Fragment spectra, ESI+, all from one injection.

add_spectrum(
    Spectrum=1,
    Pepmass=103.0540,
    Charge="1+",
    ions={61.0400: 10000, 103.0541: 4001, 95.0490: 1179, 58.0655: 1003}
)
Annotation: Composition C8H7+; not identified further. Possibly formed in the source. Much of the strong signal is not assigned to this ion. tR 180 s.

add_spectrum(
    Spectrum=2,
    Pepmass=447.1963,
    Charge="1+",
    ions={130.0497: (10000, "C5H8NO3+"), 125.0960: (4785, "C8H13O+"), 84.0444: (4717, "C4H6NO+"), 129.0656: (4612, "C5H9N2O2+"), 147.0762: (3621, "C5H11N2O3+"), 142.1226: (3015, "C8H16NO+"), 271.1650: (3015, "C13H23N2O4+"), 101.0708: (2559, "C4H9N2O+"), 85.0284: (2374, "C4H5O2+"), 253.1547: (1989, "C13H21N2O3+"), 97.1011: (1947, "C7H13+"), 83.0604: (1725, "C4H7N2+"), 162.1123: (1672, "C7H16NO3+"), 141.0181: (1092, "C6H5O4+"), 288.0704: (1008, "C11H14NO8+"), 254.1378: (930, "C13H20NO4+"), 55.0546: (916, "C4H7+"), 61.0400: 832, 287.0866: (687, "C11H15N2O7+"), 83.0856: (657, "C6H11+"), 225.1602: (576, "C12H21N2O2+"), 193.1222: (566, "C12H17O2+"), 114.0661: 538, 69.0339: (506, "C4H5O+"), 235.1692: (499, "C15H23O2+"), 133.1008: (481, "C10H13+"), 147.1166: (464, "C11H15+"), 429.1855: (461, "C19H29N2O9+ loss of H2O"), 305.0974: (446, "C11H17N2O8+"), 217.1223: (443, "C14H17O2+"), 196.0602: (433, "C9H10NO4+"), 286.2002: (428, "C15H28NO4+"), 107.0855: (418, "C8H11+"), 155.0446: 399, 105.0698: 362, 175.1115: 312}
)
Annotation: Ion C19H31N2O10+, likely [M+H]+ of C19H30N2O10; structure open. Confidence 0.82. tR 181 s.

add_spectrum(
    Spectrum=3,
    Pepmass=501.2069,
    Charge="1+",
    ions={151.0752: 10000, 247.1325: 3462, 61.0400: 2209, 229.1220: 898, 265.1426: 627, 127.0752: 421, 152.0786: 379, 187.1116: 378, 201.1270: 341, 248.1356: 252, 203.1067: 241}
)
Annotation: Tentative formulas, best first: C22H33N2O11+ 0.63. If C22H33N2O11+: peaks explained: 265.1426 C15H21O4+, 247.1325 C15H19O3+, 229.1220 C15H17O2+, 151.0752 C9H11O2+, 127.0752 C7H11O2+. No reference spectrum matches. tR 182 s.

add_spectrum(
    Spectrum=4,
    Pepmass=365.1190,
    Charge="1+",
    ions={244.0997: (10000, "C11H18NO3S+"), 153.1273: (6948, "C10H17O+"), 135.1166: (4680, "C10H15+"), 280.0491: 4341, 122.0267: (4275, "C3H8NO2S+"), 241.0312: (3247, "C6H13N2O4S2+"), 85.0284: (3135, "C4H5O2+"), 114.0661: 3049, 107.0855: (2939, "C8H11+"), 113.0958: (2832, "C7H13O+"), 151.9837: (2644, "C3H6NO2S2+"), 95.0856: (2544, "C7H11+"), 173.1166: (2468, "C9H17O3+"), 81.0699: (2452, "C6H9+"), 171.1375: (2446, "C10H19O2+"), 262.0371: 2408, 236.0595: (2297, "C8H14NO5S+"), 120.9952: (2133, "C3H5O3S+"), 141.0181: (2039, "C6H5O4+"), 109.1012: (1985, "C8H13+"), 125.0960: (1854, "C8H13O+"), 55.0547: (1776, "C4H7+"), 246.1161: (1764, "C11H20NO3S+"), 97.1010: (1700, "C7H13+"), 69.0701: (1698, "C5H9+"), 93.0699: (1554, "C7H9+"), 304.0594: 1554, 133.1008: (1353, "C10H13+"), 126.0217: (1335, "C2H8NO3S+"), 83.0855: (1334, "C6H11+"), 79.0543: (1317, "C6H7+"), 119.0853: (1296, "C9H11+"), 61.0400: 1273, 155.1064: (1272, "C9H15O2+"), 121.1008: (1234, "C9H13+"), 105.0699: (1219, "C8H9+")}
)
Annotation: Ion C14H25N2O5S2+, likely [M+H]+ of C14H24N2O5S2; structure open. Confidence 0.76. tR 182 s.

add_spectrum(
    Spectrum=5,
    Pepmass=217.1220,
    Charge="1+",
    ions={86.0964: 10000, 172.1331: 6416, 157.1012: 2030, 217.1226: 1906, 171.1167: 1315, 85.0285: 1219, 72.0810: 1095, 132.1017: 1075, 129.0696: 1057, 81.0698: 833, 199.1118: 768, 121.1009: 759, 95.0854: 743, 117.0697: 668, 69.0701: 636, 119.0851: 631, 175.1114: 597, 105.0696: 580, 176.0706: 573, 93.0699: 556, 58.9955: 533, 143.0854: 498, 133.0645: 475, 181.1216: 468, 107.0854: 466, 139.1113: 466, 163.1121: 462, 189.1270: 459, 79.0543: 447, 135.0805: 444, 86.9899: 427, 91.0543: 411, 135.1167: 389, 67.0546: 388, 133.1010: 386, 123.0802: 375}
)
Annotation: Neutral losses: CH2O2 to 171.1167, C2H4O2 to 157.1012. Low-mass fragments fit 171.1167 C13H15+, 157.1012 C12H13+, 129.0696 C10H9+, 121.1009 C9H13+, 119.0851 C9H11+, 117.0697 C9H9+, 105.0696 C8H9+, 95.0854 C7H11+, 93.0699 C7H9+, 86.0964 C5H12N+, 85.0285 C4H5O2+, 81.0698 C6H9+, 72.0810 C4H10N+, 69.0701 C5H9+. No formula scored well. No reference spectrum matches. tR 182 s.

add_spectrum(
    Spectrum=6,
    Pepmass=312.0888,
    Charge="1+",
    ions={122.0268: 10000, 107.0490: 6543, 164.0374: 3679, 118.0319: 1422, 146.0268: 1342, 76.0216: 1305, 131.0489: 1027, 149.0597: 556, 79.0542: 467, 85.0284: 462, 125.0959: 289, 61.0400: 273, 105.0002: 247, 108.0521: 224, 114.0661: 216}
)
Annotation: Low-mass fragments fit 107.0490 C7H7O+. Tentative formulas, best first: C14H18NO5S+ 0.27. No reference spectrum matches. tR 183 s.

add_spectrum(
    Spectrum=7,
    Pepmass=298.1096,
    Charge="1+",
    ions={122.0268: (10000, "C3H8NO2S+"), 91.0541: (9546, "C7H7+"), 117.0697: (7275, "C9H9+"), 164.0374: (7158, "C5H10NO3S+"), 105.0697: (4617, "C8H9+"), 168.0475: (2208, "C8H10NOS+"), 130.0497: (1858, "C5H8NO3+"), 61.0400: 1589, 132.0112: (1129, "C4H6NO2S+"), 146.0268: (878, "C5H8NO2S+"), 118.0319: (871, "C4H8NOS+"), 76.0216: (749, "C2H6NS+"), 135.0802: (713, "C9H11O+"), 84.0444: (699, "C4H6NO+"), 217.1586: 612, 88.0392: (505, "C3H6NO2+"), 169.0509: 339, 162.0217: 325, 92.0574: 318, 85.0284: 299, 177.0911: 298, 125.0418: 296, 118.0731: 257}
)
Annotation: Tentatively CC(=O)NC(CSC(CCO)c1ccccc1)C(=O)O or a related isomer (C14H19NO4S, [M+H]+). Likely class: Carboxylic acids and derivatives. Confidence 0.51. tR 183 s.
Chance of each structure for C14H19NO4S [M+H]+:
  CC(=O)NC(CSC(CCO)c1ccccc1)C(=O)O: 0.39
  something else: 0.61

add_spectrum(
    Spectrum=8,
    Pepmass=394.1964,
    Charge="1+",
    ions={120.0807: (10000, "C8H10N+"), 235.1075: (9912, "C12H15N2O3+"), 86.0964: (3037, "C5H12N+"), 201.1236: (2744, "C9H17N2O3+"), 262.0753: 1615, 263.1020: (1268, "C13H15N2O4+"), 218.0811: (1250, "C12H12NO3+"), 130.0650: (872, "C9H8N+"), 189.1021: (776, "C11H13N2O+"), 132.1017: (718, "C6H14NO2+"), 236.1107: 551, 176.0705: (477, "C10H10NO2+"), 166.0860: (460, "C9H12NO2+"), 100.0755: 378, 121.0841: 366, 70.0289: 351, 217.0974: 341, 74.0238: 329, 165.0909: 289, 229.1179: 279, 279.1697: 249, 132.0807: 241, 87.0554: 237, 172.0753: 236, 245.0923: 226, 137.0961: 204}
)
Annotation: Tentatively Leu-Phe-Asp, CC(C)CC(N)C(=O)NC(Cc1ccccc1)C(=O)NC(CC(=O)O)C(=O)O or a related isomer (C19H27N3O6, [M+H]+). Confidence 0.52. tR 184 s.

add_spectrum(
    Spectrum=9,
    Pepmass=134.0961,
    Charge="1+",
    ions={134.0962: (10000, "C9H12N+ precursor"), 105.0698: (3635, "C8H9+ loss of CH3N"), 91.0540: (2385, "C7H7+ loss of C2H5N"), 79.0543: (1343, "C6H7+ loss of C3H5N"), 107.0854: (1212, "C8H11+ loss of HCN"), 106.0649: (1089, "C7H8N+ loss of C2H4"), 105.0333: 1070, 93.0698: (1034, "C7H9+ loss of C2H3N"), 97.0282: 897, 69.0338: 895, 87.0995: 758, 80.0495: (699, "C5H6N+ loss of C4H6"), 74.0601: 622, 117.0695: (583, "C9H9+ loss of NH3"), 116.0707: 534, 106.0730: 475, 95.0489: 444, 79.0093: 429, 88.0214: 415, 88.0756: 371, 107.0602: 336, 73.0286: 318, 86.0964: 301, 107.0484: 271, 62.0603: 172, 57.0338: 148, 110.0598: 148, 132.0805: 146, 56.0498: 143, 131.0852: 138, 61.0399: 137, 124.0395: 134, 70.0653: 128, 119.0728: 128, 67.0544: 125, 92.0494: 122}
)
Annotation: Ion C9H12N+, likely [M+H]+ of C9H11N; structure open. Confidence 0.74. tR 185 s.
Chance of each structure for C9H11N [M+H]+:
  Tetrahydroisoquinoline, c1ccc2c(c1)CCNC2: 0.15
  nona-3,5,7-trienenitrile, CC=CC=CC=CCC#N: 0.07
  something else: 0.78

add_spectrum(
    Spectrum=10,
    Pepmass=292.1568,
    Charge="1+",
    ions={275.1306: (10000, "C13H23O4S+ loss of NH3"), 133.1010: (8911, "C10H13+"), 151.1116: (7197, "C10H15O+"), 215.1278: (7153, "C11H19O4+ loss of C2H7NS"), 179.1065: (5400, "C11H15O2+"), 120.0807: 4021, 229.0893: (2576, "C11H17O3S+ loss of C2H9NO"), 161.0960: (2451, "C11H13O+"), 197.1169: (2400, "C11H17O3+ loss of C2H9NOS"), 71.0494: (2272, "C4H7O+"), 169.1221: (1851, "C10H17O2+"), 109.1011: (1829, "C8H13+"), 292.1569: (1609, "C13H26NO4S+ precursor"), 153.1272: (1351, "C10H17O+"), 91.0542: (1237, "C7H7+"), 130.0498: 1187, 61.0110: (1062, "C2H5S+"), 187.0785: (1058, "C9H15O2S+"), 107.0853: (1003, "C8H11+"), 211.0786: (968, "C11H15O2S+ loss of C2H11NO2"), 81.0699: (959, "C6H9+"), 166.0862: 947, 123.1166: (848, "C9H15+"), 99.0441: (795, "C5H7O2+"), 246.1113: 792, 67.0544: (712, "C5H7+"), 135.1168: (685, "C10H15+"), 93.0696: (654, "C7H9+"), 116.0705: 642, 276.1341: 636, 143.0856: (575, "C11H11+"), 117.0695: (555, "C9H9+"), 105.0698: (530, "C8H9+"), 211.1313: 523, 155.0161: (522, "C7H7O2S+"), 152.1151: 516}
)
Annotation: Ion formula probably C13H26NO4S+. Confidence 0.81. tR 185 s.

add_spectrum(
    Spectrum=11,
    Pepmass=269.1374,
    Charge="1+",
    ions={130.0497: 10000, 95.0854: (6812, "C7H11+"), 123.0802: (6621, "C8H11O+"), 233.1171: (5532, "C14H17O3+ loss of 2 H2O"), 187.1114: (5088, "C13H15O+ loss of CH6O4"), 205.1218: (4622, "C13H17O2+ loss of CH2O2 + H2O"), 251.1273: (3691, "C14H19O4+ loss of H2O"), 81.0700: (3420, "C6H9+"), 84.0444: 3208, 145.1010: (3120, "C11H13+"), 269.1353: (3047, "C14H21O5+ precursor"), 215.1066: (2666, "C14H15O2+ loss of 3 H2O"), 129.0650: 2654, 173.0960: (2539, "C12H13O+ loss of C2H8O4"), 191.1062: (2363, "C12H15O2+ loss of C2H6O3"), 61.0400: 2294, 147.0759: 2262, 169.1006: (2192, "C13H13+"), 67.0545: (2039, "C5H7+"), 209.1168: (2013, "C12H17O3+ loss of C2H4O2"), 155.0703: (2001, "C8H11O3+"), 93.0698: (1964, "C7H9+"), 121.1010: (1924, "C9H13+"), 105.0697: (1895, "C8H9+"), 79.0540: (1766, "C6H7+"), 107.0857: (1732, "C8H11+"), 131.0855: (1603, "C10H11+"), 149.0960: (1603, "C10H13O+"), 107.0489: (1565, "C7H7O+"), 159.1162: (1539, "C12H15+"), 140.1071: 1526, 111.0440: (1495, "C6H7O2+"), 119.0856: (1483, "C9H11+"), 114.0659: 1466, 137.0593: (1440, "C8H9O2+"), 91.0540: (1290, "C7H7+")}
)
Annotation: Ion formula probably C14H21O5+. A better scan would help confirm this. Confidence 0.79. tR 186 s.

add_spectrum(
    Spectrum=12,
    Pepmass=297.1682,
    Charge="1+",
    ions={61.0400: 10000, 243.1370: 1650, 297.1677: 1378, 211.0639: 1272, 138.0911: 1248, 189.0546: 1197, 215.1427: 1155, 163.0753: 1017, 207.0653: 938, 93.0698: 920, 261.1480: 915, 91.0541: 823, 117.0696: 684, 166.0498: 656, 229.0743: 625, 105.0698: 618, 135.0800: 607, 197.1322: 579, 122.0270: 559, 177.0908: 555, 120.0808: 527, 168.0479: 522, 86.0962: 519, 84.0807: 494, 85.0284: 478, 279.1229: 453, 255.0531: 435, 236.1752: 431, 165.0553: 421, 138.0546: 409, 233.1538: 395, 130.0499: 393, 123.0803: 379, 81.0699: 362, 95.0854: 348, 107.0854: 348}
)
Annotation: Ion formula probably C16H25O5+. This ion alone may not settle the call. Much of the strong signal is not assigned to this ion. tR 186 s.

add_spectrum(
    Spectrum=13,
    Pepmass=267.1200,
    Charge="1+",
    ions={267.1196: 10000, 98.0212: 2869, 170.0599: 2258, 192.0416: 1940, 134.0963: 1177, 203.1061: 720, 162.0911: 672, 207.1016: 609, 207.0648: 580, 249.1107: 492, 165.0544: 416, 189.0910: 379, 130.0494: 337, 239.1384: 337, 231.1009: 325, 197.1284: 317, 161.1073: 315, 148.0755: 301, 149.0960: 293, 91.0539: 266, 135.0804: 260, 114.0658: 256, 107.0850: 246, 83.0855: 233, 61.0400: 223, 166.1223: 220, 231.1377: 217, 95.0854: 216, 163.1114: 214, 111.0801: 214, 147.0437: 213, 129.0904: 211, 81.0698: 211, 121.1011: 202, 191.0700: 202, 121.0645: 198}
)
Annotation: Composition C12H20NaO5+; not identified further. This ion alone may not settle the call. tR 186 s.

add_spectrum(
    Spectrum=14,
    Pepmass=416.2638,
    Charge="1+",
    ions={416.2645: (10000, "C21H38NO7+ precursor"), 85.0284: (4155, "C4H5O2+"), 99.0803: (3281, "C6H11O+"), 71.0857: (2401, "C5H11+"), 60.0811: (1625, "C3H10N+"), 120.0806: (1543, "C8H10N+"), 61.0400: 915, 144.1018: (852, "C7H14NO2+"), 205.0858: (802, "C12H13O3+"), 177.1274: (794, "C12H17O+"), 81.0699: (779, "C6H9+"), 187.0752: (743, "C12H11O2+"), 121.0842: 728, 321.1696: (728, "C18H25O5+ loss of C3H13NO2"), 145.0643: (692, "C10H9O+"), 117.0697: (664, "C9H9+"), 177.1099: 657, 191.1432: (652, "C13H19O+"), 176.1061: (629, "C11H14NO+"), 58.0655: (584, "C3H8N+"), 151.1116: (554, "C10H15O+"), 221.1289: 531, 159.1169: (497, "C12H15+"), 159.0804: (496, "C11H11O+"), 133.1012: (481, "C10H13+"), 179.1065: (465, "C11H15O2+"), 181.0860: (436, "C10H13O3+"), 95.0854: (431, "C7H11+"), 81.0335: (397, "C5H5O+"), 222.1312: 387, 145.1012: (379, "C11H13+"), 93.0697: (370, "C7H9+"), 67.0545: (356, "C5H7+"), 135.1166: (353, "C10H15+"), 107.0852: (351, "C8H11+"), 131.0851: (344, "C10H11+")}
)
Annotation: A weak lead: CAR 14:2;O3, C21H37NO7, [M+H]+. Confidence 0.56. tR 187 s.

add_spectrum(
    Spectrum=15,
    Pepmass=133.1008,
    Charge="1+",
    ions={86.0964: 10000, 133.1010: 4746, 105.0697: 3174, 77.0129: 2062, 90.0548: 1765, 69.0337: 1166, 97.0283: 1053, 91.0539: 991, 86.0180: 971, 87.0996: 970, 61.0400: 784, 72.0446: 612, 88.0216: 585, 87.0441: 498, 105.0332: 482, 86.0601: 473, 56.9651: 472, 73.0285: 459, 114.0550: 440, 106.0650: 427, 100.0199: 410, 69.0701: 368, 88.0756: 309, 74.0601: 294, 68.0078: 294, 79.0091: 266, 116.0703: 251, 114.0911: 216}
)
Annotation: Neutral losses: C2H4 to 105.0697. Low-mass fragments fit 105.0697 C8H9+, 91.0539 C7H7+. No formula scored well. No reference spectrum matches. tR 188 s.

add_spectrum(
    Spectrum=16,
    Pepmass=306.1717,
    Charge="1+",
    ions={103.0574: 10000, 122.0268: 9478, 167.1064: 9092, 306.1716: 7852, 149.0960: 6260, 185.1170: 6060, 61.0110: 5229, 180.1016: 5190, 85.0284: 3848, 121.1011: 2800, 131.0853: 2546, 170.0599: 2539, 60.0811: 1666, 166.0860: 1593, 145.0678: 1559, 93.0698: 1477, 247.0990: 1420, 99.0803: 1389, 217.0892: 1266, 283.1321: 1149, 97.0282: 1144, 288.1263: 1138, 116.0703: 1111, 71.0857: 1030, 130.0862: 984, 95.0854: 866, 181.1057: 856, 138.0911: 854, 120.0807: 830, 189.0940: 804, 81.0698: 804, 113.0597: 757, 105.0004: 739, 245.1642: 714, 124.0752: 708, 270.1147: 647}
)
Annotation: Neutral losses: C3H9N to 247.0990. Low-mass fragments fit 149.0960 C10H13O+, 138.0911 C8H12NO+, 131.0853 C10H11+, 130.0862 C6H12NO2+, 121.1011 C9H13+, 120.0807 C8H10N+, 116.0703 C5H10NO2+, 113.0597 C6H9O2+, 99.0803 C6H11O+, 97.0282 C5H5O2+, 95.0854 C7H11+, 93.0698 C7H9+, 85.0284 C4H5O2+, 81.0698 C6H9+, 71.0857 C5H11+, 60.0811 C3H10N+. Tentative formulas, best first: C14H28NO4S+ 0.21. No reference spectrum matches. tR 188 s.

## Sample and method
Organism or sample type: Homo sapiens
MS platform: Q Exactive
Method: C18 RP-UHPLC, positive mode, Q Exactive
Material: urine
Clinical group: no diabetes, overweight
Project: IIN - Seed Urine Data
Keywords: Urine, Diabetes, Human
Accession: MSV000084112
